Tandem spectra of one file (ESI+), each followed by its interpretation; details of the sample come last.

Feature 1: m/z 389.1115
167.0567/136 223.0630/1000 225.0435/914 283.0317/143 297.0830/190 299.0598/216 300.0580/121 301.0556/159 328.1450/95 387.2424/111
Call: Formula: undetermined. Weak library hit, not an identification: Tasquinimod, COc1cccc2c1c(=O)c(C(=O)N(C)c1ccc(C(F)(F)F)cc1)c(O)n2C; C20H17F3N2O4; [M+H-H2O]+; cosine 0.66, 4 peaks. tR 385 s.

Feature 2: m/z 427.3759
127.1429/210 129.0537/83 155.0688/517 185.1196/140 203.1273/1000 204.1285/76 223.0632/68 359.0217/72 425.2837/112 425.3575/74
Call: Ion formula probably C26H51O4+. A better scan would help confirm this. (p = 0.83). tR 385 s.
Chance of each structure for C26H50O4 [M+H]+: 0.16 Dioctyl sebacate, CCCCCCCCOC(=O)CCCCCCCCC(=O)OCCCCCCCC; 0.84 none of these
Assigned peaks: m/z 129.0537 C6H9O3+; m/z 155.0688 C8H11O3+; m/z 203.1273 C10H19O4+

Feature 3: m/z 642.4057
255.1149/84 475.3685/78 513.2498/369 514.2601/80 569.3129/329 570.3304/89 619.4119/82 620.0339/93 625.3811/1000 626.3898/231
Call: Precursor loses NH3 to 625.3811. Ranked ion formulas (unconfirmed): C43H52N3O2+ (77% of fragment height); C36H56N3O7+ (77% of fragment height). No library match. tR 417 s.

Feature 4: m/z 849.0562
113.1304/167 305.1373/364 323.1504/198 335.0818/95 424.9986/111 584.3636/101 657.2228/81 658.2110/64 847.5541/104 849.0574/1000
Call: By mass alone: 113.1304 C8H17+. Formula: undetermined. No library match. tR 431 s.

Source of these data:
Organism: Homo sapiens
Acquired on: maXis
Run type: standard
Study: DrugMetabolism
